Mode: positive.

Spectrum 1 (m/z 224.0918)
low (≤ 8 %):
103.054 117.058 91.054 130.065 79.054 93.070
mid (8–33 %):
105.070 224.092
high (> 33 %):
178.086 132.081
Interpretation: Tentatively 2-(carboxymethylamino)-3-phenylpropanoic acid, O=C(O)CNC(Cc1ccccc1)C(=O)O (C11H13NO4, [M+H]+). Likely class: Carboxylic acids and derivatives. Retention time: 302 s.
Annotated peaks: 103.054 C8H7+; 105.070 C8H9+; 132.081 C9H10N+ (C2H4O4 lost); 178.086 C10H12NO2+ (CH2O2 lost); 224.092 C11H14NO4+ precursor
Ranked candidates for C11H13NO4 [M+H]+: 2-(carboxymethylamino)-3-phenylpropanoic acid, O=C(O)CNC(Cc1ccccc1)C(=O)O, p=0.52; not listed, p=0.48

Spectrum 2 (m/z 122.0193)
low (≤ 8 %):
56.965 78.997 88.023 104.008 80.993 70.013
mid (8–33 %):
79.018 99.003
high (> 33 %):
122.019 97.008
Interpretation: Losses from the precursor: H2O to 104.008. Retention time: 304 s.

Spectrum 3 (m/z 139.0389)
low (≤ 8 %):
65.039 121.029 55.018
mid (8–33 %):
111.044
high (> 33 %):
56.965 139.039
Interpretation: C7H7O3+; most likely C7H6O3 as [M+H]+. No structure assigned. Much of the strong signal is not assigned to this ion. Retention time: 361 s.

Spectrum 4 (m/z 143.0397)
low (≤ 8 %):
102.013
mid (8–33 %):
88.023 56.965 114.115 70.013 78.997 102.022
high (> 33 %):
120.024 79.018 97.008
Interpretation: No confident match or formula. Retention time: 325 s.

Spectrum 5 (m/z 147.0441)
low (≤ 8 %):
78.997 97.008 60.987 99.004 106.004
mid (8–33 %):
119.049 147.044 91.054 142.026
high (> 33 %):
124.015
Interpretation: Composition C9H7O2+; not identified further. Much of the strong signal is not assigned to this ion. Retention time: 387 s.

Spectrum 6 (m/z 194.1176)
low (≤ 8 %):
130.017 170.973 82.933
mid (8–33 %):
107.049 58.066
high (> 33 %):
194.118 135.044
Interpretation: C11H16NO2+; most likely C11H16NO2 as [M]+. No structure assigned. Retention time: 353 s.
Annotated peaks: 58.066 C3H8N+; 107.049 C7H7O+ (C4H9NO lost); 135.044 C8H7O2+ (C3H9N lost); 194.118 C11H16NO2+ precursor
Ranked candidates for C11H16NO2 [M]+: (4-carboxyphenyl)methyl-trimethylazanium, C[N+](C)(C)Cc1ccc(C(=O)O)cc1, p=0.52; (3-carboxyphenyl)methyl-trimethylazanium, C[N+](C)(C)Cc1cccc(C(=O)O)c1, p=0.06; not listed, p=0.42

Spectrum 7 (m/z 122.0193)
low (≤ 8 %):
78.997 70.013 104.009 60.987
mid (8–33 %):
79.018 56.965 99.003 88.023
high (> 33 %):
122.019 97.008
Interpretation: Losses from the precursor: H2O to 104.009. Retention time: 380 s.

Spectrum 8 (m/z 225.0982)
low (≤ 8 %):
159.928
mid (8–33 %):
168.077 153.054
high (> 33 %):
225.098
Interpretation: C9H13N4O3+; most likely C9H12N4O3 as [M+H]+. No structure assigned. Retention time: 392 s.
Annotated peaks: 153.054 C6H7N3O2+•; 168.077 C7H10N3O2+ (C2H3NO lost); 225.098 C9H13N4O3+ precursor
Ranked candidates for C9H12N4O3 [M+H]+: Theacrine, Cn1c(=O)c2c(n(C)c1=O)n(C)c(=O)n2C, p=0.20; not listed, p=0.80

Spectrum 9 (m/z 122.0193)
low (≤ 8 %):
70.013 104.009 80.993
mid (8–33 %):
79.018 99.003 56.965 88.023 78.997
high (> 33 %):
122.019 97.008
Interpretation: Losses from the precursor: H2O to 104.009. Retention time: 337 s.

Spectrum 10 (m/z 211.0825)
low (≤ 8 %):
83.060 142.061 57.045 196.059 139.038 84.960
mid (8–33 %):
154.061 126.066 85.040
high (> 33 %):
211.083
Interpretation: Tentatively 1,3,7-trimethyluric acid, Cn1c(=O)c2c(nc(O)n2C)n(C)c1=O (C8H10N4O3, [M+H]+). Likely class: Imidazopyrimidines. Retention time: 357 s.
Annotated peaks: 57.045 C2H5N2+; 83.060 C4H7N2+; 85.040 C3H5N2O+; 126.066 C5H8N3O+ (C3H3NO2 lost); 142.061 C5H8N3O2+ (C3H3NO lost); 154.061 C6H8N3O2+ (C2H3NO lost); 211.083 C8H11N4O3+ precursor
Ranked candidates for C8H10N4O3 [M+H]+: 1,3,7-trimethyluric acid, Cn1c(=O)c2c(nc(O)n2C)n(C)c1=O, p=0.52; 1,7,9-trimethyl-3H-purine-2,6,8-trione, Cn1c(=O)[nH]c2c(c1=O)n(C)c(=O)n2C, p=0.15; 1,3,9-trimethyluric acid, Cn1c(=O)c2[nH]c(=O)n(C)c2n(C)c1=O, p=0.11; not listed, p=0.22

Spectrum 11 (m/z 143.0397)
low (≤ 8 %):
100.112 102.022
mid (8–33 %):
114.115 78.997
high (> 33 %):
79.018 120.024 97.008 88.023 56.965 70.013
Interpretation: No confident match or formula. Retention time: 359 s.

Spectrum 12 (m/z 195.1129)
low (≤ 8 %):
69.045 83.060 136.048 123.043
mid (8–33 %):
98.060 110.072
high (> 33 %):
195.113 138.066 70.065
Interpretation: Composition C10H15N2O2+; not identified further. Retention time: 337 s.

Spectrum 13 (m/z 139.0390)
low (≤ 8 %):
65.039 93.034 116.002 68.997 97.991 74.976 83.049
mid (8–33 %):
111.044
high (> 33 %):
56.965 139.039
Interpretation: C7H7O3+; most likely C7H6O3 as [M+H]+. No structure assigned. Much of the strong signal is not assigned to this ion. Retention time: 397 s.

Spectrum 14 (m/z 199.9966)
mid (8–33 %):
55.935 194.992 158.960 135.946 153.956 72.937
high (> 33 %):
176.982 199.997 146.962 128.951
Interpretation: Reads as inorganic or metal-containing ion. Retention time: 330 s.

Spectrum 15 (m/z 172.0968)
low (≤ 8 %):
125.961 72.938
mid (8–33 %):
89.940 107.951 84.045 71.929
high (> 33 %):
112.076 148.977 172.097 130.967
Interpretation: Ion formula probably C8H14NO3+. This ion alone may not settle the call. Retention time: 337 s.

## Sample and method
Organism or sample type: Camellia sinensis
Mass spectrometer: Thermo Q-Exactive Focus
Preparation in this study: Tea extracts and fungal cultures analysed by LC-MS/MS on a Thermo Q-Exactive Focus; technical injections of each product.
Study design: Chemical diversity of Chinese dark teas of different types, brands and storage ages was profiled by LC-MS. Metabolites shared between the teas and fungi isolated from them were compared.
Run details: material: dark tea leaves; time: 3 years storage; treatment: Pu-erh tea; factory: China Tuhsu Yunnan Tea Imp.&Exp. Co. Ltd Kunming Tea Factory
Dataset: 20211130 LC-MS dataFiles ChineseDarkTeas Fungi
